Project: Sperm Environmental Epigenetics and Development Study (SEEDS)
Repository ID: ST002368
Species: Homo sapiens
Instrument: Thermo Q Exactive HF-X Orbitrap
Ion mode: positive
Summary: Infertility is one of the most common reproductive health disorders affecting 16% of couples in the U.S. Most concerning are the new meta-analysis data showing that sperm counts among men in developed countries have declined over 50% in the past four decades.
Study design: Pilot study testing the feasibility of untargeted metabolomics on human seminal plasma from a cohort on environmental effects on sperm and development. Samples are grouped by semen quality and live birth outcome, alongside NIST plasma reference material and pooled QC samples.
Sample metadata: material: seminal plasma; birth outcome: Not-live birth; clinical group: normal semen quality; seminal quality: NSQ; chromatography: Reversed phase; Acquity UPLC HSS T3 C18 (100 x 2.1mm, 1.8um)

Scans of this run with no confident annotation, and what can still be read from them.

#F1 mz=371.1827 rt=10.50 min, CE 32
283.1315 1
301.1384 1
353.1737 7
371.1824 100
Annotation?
Likely formula C20H28O5 ([M+Na]+, ion C20H28NaO5+).
Assigned peaks: m/z 283.1315 C16H20NaO3+ (loss of C4H8O2); m/z 353.1737 C20H26NaO4+ (loss of H2O); m/z 371.1824 C20H28NaO5+ precursor
Chance of each structure for C20H28O5 [M+Na]+: Isocohumulone, CC(C)=CCC(=O)C1(O)C(O)=C(C(=O)C(C)C)C(=O)C1CC=C(C)C (0.25); C=C(C)C1CC2(O)C(CC3C(=O)C(C(=O)C(C)C)=C(O)C32O)C1(C)C (0.13); other (0.62)

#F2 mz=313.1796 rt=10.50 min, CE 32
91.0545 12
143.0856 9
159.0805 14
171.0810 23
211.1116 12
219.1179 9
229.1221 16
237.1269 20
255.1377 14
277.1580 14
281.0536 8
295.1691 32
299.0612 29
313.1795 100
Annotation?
Precursor loses H2O to 295.1691, 2 H2O to 277.1580. Low-mass fragments fit 143.0856 C11H11+, 91.0545 C7H7+. Commonly read as 91.0545 (benzyl or tropylium), though other structures fit. No confident formula. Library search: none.

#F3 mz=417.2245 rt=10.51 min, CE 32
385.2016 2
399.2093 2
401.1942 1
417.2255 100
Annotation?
Ion formula probably C22H34NaO6+. This scan alone may not settle the call.
